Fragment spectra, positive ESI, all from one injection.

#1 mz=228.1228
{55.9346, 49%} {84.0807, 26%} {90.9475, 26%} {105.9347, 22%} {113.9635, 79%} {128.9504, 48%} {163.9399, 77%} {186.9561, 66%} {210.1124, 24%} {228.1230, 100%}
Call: Tentative composition C11H18NO4+. Another ion of the same compound would help confirm this. Some main peaks are unassigned, so the spectrum may be mixed. RT 6.1 min.

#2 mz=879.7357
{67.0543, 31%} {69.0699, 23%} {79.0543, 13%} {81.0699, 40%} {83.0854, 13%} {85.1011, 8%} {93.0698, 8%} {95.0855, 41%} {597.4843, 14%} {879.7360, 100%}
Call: Main product ions: 95.0855 C7H11+, 81.0699 C6H9+. Likely formula C55H100O6 ([M+Na]+, ion C55H100NaO6+). Likely class: Glycerolipids. RT 4.9 min.

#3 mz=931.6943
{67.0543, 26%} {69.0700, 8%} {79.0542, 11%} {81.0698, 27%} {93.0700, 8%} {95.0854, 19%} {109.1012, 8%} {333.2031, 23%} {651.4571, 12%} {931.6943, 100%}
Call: Assigned ions: 651.4571 C39H64NaO6+, 333.2031 C18H30NaO4+, 95.0854 C7H11+, 81.0698 C6H9+, 79.0542 C6H7+, 67.0543 C5H7+. Tentative composition C57H96NaO8+. RT 5.2 min.

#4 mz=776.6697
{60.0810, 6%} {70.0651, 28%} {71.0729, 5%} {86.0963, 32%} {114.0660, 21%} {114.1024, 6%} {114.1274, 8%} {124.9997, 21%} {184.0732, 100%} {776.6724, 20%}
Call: Low-mass fragments fit 114.0660 C4H8N3O+, 86.0963 C5H12N+, 70.0651 C4H8N+. RT 4.8 min.

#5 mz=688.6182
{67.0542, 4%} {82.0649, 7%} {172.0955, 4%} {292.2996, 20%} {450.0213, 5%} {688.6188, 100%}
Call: A weak lead: Cer 42:1;O3, C42H83NO4, [M+Na]+. Another ion of the same compound would help confirm this. RT 5.1 min.

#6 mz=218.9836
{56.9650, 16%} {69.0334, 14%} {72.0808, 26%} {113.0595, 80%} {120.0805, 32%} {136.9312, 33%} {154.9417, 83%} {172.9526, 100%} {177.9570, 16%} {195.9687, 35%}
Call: Not annotated. RT 6.1 min.

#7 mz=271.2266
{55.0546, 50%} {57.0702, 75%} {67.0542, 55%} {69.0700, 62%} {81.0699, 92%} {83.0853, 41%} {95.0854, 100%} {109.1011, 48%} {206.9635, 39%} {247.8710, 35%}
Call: Low-mass fragments fit 95.0854 C7H11+, 81.0699 C6H9+, 57.0702 C4H9+. RT 5.9 min.

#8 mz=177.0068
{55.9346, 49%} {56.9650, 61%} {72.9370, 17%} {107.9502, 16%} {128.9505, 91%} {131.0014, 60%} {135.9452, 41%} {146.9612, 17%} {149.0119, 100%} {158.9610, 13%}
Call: Reads as inorganic or metal-containing ion. RT 6.7 min.

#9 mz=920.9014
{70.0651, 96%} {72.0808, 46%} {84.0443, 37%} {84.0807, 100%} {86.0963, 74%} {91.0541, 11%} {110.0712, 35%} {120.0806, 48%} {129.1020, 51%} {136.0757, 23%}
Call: Low-mass fragments fit 86.0963 C5H12N+, 84.0807 C5H10N+, 70.0651 C4H8N+. RT 6.0 min.

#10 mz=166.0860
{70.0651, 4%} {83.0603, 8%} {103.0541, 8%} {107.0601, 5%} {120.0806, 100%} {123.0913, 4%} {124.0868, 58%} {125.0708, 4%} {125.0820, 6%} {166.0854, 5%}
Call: Fragment formulas: 120.0806 C8H10N+, 103.0541 C8H7+, 70.0651 C4H8N+. [M+H]+ of C9H11NO2, probably Phenylalanine, NC(Cc1ccccc1)C(=O)O. Likely class: Carboxylic acids and derivatives. RT 5.4 min.
Candidates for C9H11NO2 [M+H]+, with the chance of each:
Phenylalanine, NC(Cc1ccccc1)C(=O)O: 88%
not listed: 12%

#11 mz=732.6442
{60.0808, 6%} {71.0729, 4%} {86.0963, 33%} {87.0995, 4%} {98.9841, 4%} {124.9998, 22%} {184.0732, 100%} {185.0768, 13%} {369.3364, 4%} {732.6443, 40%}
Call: Low-mass fragments fit 86.0963 C5H12N+, 60.0808 C3H10N+. RT 4.6 min.

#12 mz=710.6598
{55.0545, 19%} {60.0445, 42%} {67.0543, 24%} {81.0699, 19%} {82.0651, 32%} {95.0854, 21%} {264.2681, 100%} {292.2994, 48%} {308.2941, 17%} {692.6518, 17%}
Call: Low-mass fragments fit 82.0651 C5H8N+, 67.0543 C5H7+, 60.0445 C2H6NO+. RT 5.3 min.

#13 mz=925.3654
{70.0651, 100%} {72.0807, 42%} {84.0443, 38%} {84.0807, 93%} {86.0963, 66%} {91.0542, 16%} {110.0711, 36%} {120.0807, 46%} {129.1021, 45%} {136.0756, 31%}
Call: Low-mass fragments fit 86.0963 C5H12N+, 84.0807 C5H10N+, 70.0651 C4H8N+. RT 5.9 min.

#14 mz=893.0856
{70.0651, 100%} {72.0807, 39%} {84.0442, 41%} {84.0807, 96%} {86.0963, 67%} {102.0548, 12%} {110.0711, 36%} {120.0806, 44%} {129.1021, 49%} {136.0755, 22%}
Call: Low-mass fragments fit 86.0963 C5H12N+, 84.0807 C5H10N+, 70.0651 C4H8N+. RT 6.0 min.

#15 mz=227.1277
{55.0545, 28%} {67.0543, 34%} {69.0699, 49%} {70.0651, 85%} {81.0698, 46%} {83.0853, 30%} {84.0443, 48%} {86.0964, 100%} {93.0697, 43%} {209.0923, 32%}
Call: Mass differences fit C6H10O4 to 81.0698. Low-mass fragments fit 86.0964 C5H12N+, 70.0651 C4H8N+, 69.0699 C5H9+. RT 5.9 min.

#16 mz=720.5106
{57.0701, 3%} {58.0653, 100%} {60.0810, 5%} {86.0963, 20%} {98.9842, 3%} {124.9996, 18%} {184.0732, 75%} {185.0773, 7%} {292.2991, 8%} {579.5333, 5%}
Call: Low-mass fragments fit 86.0963 C5H12N+, 60.0810 C3H10N+, 58.0653 C3H8N+. RT 4.7 min.

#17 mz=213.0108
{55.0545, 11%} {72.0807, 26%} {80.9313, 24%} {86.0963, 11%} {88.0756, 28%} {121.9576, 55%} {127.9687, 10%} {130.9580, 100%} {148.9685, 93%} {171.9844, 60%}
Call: Reads as inorganic or metal-containing ion. A better scan would help confirm this. RT 5.8 min.

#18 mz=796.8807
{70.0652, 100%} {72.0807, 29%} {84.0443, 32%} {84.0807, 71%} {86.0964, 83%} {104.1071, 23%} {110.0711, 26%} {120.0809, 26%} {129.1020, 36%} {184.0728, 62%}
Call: Low-mass fragments fit 86.0964 C5H12N+, 84.0807 C5H10N+, 70.0652 C4H8N+. RT 5.7 min.

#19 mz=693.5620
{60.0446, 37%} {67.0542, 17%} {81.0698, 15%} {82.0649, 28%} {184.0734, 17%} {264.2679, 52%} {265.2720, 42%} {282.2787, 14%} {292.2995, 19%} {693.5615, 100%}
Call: Low-mass fragments fit 82.0649 C5H8N+, 67.0542 C5H7+, 60.0446 C2H6NO+. RT 4.7 min.

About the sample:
Source: Mus musculus
Instrument: Q Exactive
Study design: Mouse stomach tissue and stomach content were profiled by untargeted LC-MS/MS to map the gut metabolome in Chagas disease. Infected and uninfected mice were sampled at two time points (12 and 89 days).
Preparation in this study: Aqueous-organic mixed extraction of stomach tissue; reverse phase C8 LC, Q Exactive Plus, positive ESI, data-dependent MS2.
Sample metadata: method: C8 reverse phase, positive ESI, Q Exactive Plus, ddMS2; time: 89 days; health: Chagas disease (infected); material: stomach tissue; stomach position: middle
Study: Mice GIMap Stomach Positive
MassIVE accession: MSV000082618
